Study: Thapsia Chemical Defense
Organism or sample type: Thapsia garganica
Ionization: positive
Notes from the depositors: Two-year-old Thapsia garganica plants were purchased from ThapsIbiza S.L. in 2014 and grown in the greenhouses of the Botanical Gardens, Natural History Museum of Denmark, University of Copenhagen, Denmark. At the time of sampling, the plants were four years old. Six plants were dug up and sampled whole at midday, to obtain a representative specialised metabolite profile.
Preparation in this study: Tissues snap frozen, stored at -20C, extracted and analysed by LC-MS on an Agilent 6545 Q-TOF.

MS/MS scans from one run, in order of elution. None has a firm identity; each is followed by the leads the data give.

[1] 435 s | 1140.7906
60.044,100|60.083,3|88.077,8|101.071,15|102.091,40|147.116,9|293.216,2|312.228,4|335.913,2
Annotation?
By mass alone: 147.116 C11H15+, 101.071 C4H9N2O+, 60.044 C2H6NO+. Formula: undetermined. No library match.

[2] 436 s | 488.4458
74.924,3|97.100,15 (C7H13+)|121.063,9 (C8H9O+)|138.090,12|446.889,6|488.446,100 (C32H58NO2+ precursor)
Best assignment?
Ion formula probably C32H58NO2+. Likely class: Phenols. (p = 0.81)

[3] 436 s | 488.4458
43.053,15 (C3H7+)|57.068,7|67.052,2|77.038,19 (C6H5+)|77.055,3|81.069,19 (C6H9+)|102.090,16 (C5H12NO+)|103.052,23|103.072,3|121.064,100 (C8H9O+)|121.085,11|121.120,2|121.149,3|466.076,2
Annotation?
Tentatively N-Tetracosanoyltyramine, CCCCCCCCCCCCCCCCCCCCCCCC(=O)NCCc1ccc(O)cc1 or a related isomer (C32H57NO2, [M+H]+). (p = 0.66).
Possible structures for C32H57NO2 [M+H]+ (probability): N-Tetracosanoyltyramine, CCCCCCCCCCCCCCCCCCCCCCCC(=O)NCCc1ccc(O)cc1: 0.34; N-(4-hydroxyphenyl)hexacosanamide, CCCCCCCCCCCCCCCCCCCCCCCCCC(=O)Nc1ccc(O)cc1: 0.04; other: 0.62

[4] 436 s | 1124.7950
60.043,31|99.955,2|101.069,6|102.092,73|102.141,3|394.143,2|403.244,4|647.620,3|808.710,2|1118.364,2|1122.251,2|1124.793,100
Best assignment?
By mass alone: 102.092 C5H12NO+, 60.043 C2H6NO+. Formula: undetermined. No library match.

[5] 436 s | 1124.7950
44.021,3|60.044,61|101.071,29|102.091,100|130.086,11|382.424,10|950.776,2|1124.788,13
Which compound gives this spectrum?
By mass alone: 101.071 C4H9N2O+, 60.044 C2H6NO+. Formula: undetermined. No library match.

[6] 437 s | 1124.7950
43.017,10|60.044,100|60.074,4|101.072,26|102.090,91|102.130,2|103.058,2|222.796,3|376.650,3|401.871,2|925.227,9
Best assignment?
By mass alone: 101.072 C4H9N2O+, 60.044 C2H6NO+, 43.017 C2H3O+. Formula: undetermined. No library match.

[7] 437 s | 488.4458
95.086,12 (C7H11+)|121.066,71|121.119,5|138.091,100 (C8H12NO+)|138.154,4|221.040,2|368.390,24 (C24H50NO+)|488.446,76 (C32H58NO2+ precursor)
Annotation?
Tentatively N-Tetracosanoyltyramine, CCCCCCCCCCCCCCCCCCCCCCCC(=O)NCCc1ccc(O)cc1 or a related isomer (C32H57NO2, [M+H]+). (p = 0.59).
Possible structures for C32H57NO2 [M+H]+ (probability): N-Tetracosanoyltyramine, CCCCCCCCCCCCCCCCCCCCCCCC(=O)NCCc1ccc(O)cc1: 0.59; other: 0.41

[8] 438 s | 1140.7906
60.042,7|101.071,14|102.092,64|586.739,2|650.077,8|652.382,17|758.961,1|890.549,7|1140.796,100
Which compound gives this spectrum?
By mass alone: 102.092 C5H12NO+, 101.071 C4H9N2O+. Formula: undetermined. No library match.

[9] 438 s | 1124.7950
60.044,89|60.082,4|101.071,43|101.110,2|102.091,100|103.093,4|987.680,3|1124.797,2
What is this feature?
By mass alone: 101.071 C4H9N2O+, 60.044 C2H6NO+. Formula: undetermined. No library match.

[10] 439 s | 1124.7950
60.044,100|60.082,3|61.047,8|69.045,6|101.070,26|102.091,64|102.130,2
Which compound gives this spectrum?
By mass alone: 101.070 C4H9N2O+, 69.045 C3H5N2+, 60.044 C2H6NO+. Formula: undetermined. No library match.

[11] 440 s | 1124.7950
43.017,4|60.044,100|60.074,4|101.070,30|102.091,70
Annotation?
By mass alone: 101.070 C4H9N2O+, 60.044 C2H6NO+. Formula: undetermined. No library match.

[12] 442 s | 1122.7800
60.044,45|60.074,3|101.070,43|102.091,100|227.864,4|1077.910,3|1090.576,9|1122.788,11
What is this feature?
By mass alone: 101.070 C4H9N2O+, 60.044 C2H6NO+. Formula: undetermined. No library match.

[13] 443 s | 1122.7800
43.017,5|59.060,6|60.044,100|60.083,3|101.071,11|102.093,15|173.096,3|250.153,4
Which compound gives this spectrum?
By mass alone: 101.071 C4H9N2O+, 60.044 C2H6NO+, 59.060 C2H7N2+. Formula: undetermined. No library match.

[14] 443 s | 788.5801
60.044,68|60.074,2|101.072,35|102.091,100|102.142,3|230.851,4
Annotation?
By mass alone: 101.072 C4H9N2O+, 60.044 C2H6NO+. Formula: undetermined. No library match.

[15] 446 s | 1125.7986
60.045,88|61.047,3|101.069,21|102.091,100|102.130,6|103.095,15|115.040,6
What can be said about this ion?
By mass alone: 101.069 C4H9N2O+, 60.045 C2H6NO+. Formula: undetermined. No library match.

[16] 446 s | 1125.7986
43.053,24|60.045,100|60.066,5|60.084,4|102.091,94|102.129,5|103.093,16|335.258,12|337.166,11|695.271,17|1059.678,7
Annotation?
By mass alone: 60.045 C2H6NO+, 43.053 C3H7+. Formula: undetermined. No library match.

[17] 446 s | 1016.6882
102.092,100|102.142,2|186.219,13|394.232,13 (C22H34O6+•)|397.997,8|538.938,12|599.417,52 (C33H59O9+)|599.463,5 (C38H63O5+)|617.663,10|946.628,23 (C53H88NO13+)|1016.689,11 (C54H98NO16+ precursor)
Best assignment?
Ion formula probably C54H98NO16+. (p = 0.63)

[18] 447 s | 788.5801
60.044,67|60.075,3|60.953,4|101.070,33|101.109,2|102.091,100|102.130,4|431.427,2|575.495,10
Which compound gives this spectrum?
By mass alone: 101.070 C4H9N2O+, 60.044 C2H6NO+. Formula: undetermined. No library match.

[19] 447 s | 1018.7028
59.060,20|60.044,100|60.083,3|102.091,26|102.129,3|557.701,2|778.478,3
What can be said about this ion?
By mass alone: 60.044 C2H6NO+, 59.060 C2H7N2+. Formula: undetermined. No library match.

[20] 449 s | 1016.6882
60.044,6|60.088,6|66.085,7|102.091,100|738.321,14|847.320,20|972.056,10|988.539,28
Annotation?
Ion formula probably C54H98NO16+. (p = 0.63)

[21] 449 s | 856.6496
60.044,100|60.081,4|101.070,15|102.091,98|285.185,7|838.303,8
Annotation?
By mass alone: 101.070 C4H9N2O+, 60.044 C2H6NO+. Formula: undetermined. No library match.

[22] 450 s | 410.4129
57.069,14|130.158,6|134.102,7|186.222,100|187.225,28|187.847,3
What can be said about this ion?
By mass alone: 130.158 C8H20N+, 57.069 C4H9+. Formula: undetermined. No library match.

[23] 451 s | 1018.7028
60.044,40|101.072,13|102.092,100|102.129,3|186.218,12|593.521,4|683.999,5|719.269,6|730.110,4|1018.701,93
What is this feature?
By mass alone: 102.092 C5H12NO+, 101.072 C4H9N2O+, 60.044 C2H6NO+. Formula: undetermined. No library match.

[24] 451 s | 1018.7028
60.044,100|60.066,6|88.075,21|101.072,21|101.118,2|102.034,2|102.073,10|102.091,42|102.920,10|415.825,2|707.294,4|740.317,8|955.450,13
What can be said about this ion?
By mass alone: 101.072 C4H9N2O+, 88.075 C4H10NO+, 60.044 C2H6NO+. Formula: undetermined. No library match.

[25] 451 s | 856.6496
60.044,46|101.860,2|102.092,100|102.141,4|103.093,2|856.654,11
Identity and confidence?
By mass alone: 102.092 C5H12NO+, 60.044 C2H6NO+. Formula: undetermined. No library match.

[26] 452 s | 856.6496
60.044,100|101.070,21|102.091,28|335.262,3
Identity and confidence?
By mass alone: 101.070 C4H9N2O+, 60.044 C2H6NO+. Formula: undetermined. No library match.

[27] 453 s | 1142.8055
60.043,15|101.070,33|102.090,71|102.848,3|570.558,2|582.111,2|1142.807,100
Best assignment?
By mass alone: 101.070 C4H9N2O+, 60.043 C2H6NO+. Formula: undetermined. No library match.

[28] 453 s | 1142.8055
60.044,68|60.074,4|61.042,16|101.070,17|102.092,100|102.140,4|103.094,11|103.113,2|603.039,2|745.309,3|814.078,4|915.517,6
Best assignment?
By mass alone: 102.092 C5H12NO+, 101.070 C4H9N2O+, 60.044 C2H6NO+. Formula: undetermined. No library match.

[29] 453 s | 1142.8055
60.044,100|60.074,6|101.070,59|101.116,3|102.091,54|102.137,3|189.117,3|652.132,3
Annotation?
By mass alone: 101.070 C4H9N2O+, 60.044 C2H6NO+. Formula: undetermined. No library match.
